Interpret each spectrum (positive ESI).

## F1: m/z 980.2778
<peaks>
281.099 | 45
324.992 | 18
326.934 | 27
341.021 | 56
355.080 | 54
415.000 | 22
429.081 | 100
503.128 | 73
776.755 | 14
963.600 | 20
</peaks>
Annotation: Likely siloxane background ion. This scan alone may not settle the call. RT 1219 s.

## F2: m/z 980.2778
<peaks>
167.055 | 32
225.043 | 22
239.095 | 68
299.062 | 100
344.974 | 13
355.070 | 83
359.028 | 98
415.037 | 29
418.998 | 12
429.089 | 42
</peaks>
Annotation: Likely siloxane background ion. RT 1220 s.

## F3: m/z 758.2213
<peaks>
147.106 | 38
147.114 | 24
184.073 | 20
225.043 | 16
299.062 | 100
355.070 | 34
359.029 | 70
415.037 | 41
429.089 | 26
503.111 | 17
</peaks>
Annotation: Likely siloxane background ion. This scan alone may not settle the call. RT 1221 s.

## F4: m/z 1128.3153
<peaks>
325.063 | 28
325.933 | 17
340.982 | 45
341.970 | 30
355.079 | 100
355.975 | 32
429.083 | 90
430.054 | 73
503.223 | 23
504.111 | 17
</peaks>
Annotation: Likely siloxane background ion. This scan alone may not settle the call. RT 1226 s.

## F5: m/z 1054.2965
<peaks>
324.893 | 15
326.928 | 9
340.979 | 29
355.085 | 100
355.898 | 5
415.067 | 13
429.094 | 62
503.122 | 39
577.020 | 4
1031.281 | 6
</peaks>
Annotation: Likely siloxane background ion. This scan alone may not settle the call. RT 1227 s.

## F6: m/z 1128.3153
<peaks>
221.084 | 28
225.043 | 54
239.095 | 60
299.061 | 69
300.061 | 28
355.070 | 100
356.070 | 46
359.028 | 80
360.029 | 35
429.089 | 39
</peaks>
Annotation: Likely siloxane background ion. RT 1227 s.

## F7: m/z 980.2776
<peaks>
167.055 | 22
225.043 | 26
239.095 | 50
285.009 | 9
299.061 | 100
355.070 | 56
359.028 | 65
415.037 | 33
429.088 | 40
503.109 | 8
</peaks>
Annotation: Likely siloxane background ion. RT 1228 s.

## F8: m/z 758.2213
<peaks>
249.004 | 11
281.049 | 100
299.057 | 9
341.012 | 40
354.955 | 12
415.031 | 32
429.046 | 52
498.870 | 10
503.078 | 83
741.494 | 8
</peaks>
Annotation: Likely siloxane background ion. This scan alone may not settle the call. RT 1228 s.

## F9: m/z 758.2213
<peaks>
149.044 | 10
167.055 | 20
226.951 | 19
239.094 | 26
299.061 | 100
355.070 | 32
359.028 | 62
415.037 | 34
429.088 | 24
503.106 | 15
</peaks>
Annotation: Likely siloxane background ion. RT 1228 s.

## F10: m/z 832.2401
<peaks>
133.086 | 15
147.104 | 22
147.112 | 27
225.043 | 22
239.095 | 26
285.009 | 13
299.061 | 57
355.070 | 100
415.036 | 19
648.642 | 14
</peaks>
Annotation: Fragments with one fitting formula: 133.086 C6H13O3+. Commonly read as 133.086 (polyethylene glycol unit), though other structures fit. RT 1228 s.

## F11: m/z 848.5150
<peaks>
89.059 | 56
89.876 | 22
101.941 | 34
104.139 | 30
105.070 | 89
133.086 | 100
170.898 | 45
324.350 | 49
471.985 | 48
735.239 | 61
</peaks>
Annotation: Fragments with one fitting formula: 133.086 C6H13O3+, 105.070 C8H9+, 89.059 C4H9O2+. Commonly read as 133.086 (polyethylene glycol unit), 89.059 (polyethylene glycol unit), though other structures fit. RT 1230 s.

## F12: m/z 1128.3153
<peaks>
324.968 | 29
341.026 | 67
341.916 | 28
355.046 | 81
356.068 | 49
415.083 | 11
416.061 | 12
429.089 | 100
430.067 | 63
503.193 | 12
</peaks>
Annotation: Likely siloxane background ion. This scan alone may not settle the call. RT 1234 s.

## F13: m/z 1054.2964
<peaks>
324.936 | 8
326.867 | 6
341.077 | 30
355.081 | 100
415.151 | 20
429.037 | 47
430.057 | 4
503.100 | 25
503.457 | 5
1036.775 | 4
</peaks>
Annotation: Likely siloxane background ion. This scan alone may not settle the call. RT 1234 s.

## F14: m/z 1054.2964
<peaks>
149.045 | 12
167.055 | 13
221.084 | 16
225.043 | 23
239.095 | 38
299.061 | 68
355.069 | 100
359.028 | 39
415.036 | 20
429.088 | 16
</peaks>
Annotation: Likely siloxane background ion. RT 1235 s.

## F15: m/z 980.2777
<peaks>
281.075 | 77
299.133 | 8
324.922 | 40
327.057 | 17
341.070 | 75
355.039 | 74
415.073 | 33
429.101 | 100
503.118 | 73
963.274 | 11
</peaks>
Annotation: Likely siloxane background ion. This scan alone may not settle the call. RT 1235 s.

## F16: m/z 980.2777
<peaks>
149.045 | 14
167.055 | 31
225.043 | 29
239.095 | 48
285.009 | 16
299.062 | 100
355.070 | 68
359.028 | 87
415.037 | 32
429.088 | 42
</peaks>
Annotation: Likely siloxane background ion. RT 1235 s.

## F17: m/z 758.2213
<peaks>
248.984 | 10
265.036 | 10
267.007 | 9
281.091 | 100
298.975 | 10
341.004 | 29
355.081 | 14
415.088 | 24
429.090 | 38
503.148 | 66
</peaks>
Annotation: Likely siloxane background ion. This scan alone may not settle the call. RT 1235 s.

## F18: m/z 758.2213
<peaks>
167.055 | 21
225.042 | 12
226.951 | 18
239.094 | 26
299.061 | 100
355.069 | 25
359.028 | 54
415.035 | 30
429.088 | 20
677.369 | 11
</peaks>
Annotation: Likely siloxane background ion. RT 1235 s.

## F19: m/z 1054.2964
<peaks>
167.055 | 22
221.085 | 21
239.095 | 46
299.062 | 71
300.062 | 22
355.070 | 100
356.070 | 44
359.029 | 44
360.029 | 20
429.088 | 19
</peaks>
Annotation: Likely siloxane background ion. RT 1242 s.

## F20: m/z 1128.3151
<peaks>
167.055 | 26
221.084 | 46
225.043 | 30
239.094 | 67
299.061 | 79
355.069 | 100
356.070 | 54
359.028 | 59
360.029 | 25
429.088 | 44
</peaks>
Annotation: Likely siloxane background ion. RT 1242 s.

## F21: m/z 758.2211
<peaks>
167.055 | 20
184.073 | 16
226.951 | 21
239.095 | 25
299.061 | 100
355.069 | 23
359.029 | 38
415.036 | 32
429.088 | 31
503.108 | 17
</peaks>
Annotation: Likely siloxane background ion. RT 1243 s.

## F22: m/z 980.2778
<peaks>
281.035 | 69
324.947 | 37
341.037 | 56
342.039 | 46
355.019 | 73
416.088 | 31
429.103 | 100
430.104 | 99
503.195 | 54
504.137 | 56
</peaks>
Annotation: Likely siloxane background ion. This scan alone may not settle the call. RT 1244 s.

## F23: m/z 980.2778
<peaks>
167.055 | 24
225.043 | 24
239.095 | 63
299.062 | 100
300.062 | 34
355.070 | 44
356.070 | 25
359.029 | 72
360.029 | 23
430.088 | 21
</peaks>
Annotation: Likely siloxane background ion. RT 1244 s.

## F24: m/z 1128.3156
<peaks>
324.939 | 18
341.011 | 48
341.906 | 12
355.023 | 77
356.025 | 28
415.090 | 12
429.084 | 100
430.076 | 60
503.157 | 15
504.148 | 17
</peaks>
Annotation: Likely siloxane background ion. This scan alone may not settle the call. RT 1249 s.

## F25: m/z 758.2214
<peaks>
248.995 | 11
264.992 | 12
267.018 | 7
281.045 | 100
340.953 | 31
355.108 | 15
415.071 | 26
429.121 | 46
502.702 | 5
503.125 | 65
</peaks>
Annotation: Likely siloxane background ion. This scan alone may not settle the call. RT 1250 s.

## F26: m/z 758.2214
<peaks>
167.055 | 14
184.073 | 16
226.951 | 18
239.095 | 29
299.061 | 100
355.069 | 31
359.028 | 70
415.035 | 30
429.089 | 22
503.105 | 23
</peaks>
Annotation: Likely siloxane background ion. RT 1250 s.

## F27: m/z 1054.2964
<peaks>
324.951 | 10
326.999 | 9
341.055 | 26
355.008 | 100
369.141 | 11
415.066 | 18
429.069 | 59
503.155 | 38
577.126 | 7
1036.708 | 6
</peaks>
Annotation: Likely siloxane background ion. This scan alone may not settle the call. RT 1251 s.

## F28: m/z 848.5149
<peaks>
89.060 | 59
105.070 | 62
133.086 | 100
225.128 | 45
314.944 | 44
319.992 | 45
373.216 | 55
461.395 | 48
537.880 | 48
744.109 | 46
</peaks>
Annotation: Fragments with one fitting formula: 133.086 C6H13O3+, 105.070 C8H9+, 89.060 C4H9O2+. Commonly read as 133.086 (polyethylene glycol unit), 89.060 (polyethylene glycol unit), though other structures fit. RT 1254 s.

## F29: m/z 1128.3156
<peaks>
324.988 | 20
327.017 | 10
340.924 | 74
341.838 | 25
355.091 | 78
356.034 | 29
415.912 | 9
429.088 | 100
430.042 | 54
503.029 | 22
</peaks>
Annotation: Likely siloxane background ion. This scan alone may not settle the call. RT 1256 s.

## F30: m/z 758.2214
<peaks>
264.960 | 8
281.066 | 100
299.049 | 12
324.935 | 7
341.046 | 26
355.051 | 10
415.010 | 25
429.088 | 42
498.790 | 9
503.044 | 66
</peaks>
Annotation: Likely siloxane background ion. This scan alone may not settle the call. RT 1257 s.

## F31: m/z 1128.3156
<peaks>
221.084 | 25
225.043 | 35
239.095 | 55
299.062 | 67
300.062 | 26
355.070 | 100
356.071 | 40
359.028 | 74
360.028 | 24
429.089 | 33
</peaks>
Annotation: Likely siloxane background ion. RT 1257 s.

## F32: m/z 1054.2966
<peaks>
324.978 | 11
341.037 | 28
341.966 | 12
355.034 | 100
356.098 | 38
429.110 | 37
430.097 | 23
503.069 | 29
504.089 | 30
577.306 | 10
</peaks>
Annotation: Likely siloxane background ion. This scan alone may not settle the call. RT 1259 s.

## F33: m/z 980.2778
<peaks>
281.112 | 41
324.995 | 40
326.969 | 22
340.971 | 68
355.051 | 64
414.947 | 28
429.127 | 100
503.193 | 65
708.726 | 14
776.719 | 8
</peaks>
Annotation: Likely siloxane background ion. This scan alone may not settle the call. RT 1259 s.

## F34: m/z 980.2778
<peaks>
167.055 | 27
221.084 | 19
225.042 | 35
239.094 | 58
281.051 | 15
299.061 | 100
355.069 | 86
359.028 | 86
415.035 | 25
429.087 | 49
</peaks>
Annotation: No confident match or formula. RT 1260 s.

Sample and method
Organism: Komagataella phaffii
Mass spectrometer: Orbitrap ID-X
Preparation in this study: Reverse phase Acquity HSS T3 column (2.1x150 mm, 1.8 um), ACN/water and IPA/ACN with ammonium formate and formic acid, 23 min gradient; Orbitrap ID-X, positive mode, MSn with ion trap MS3.
Sample: method: reverse phase, positive mode, MSn (MS3) on Orbitrap ID-X; material: yeast cells
Title: Komagataella phaffii lipids RP IDX
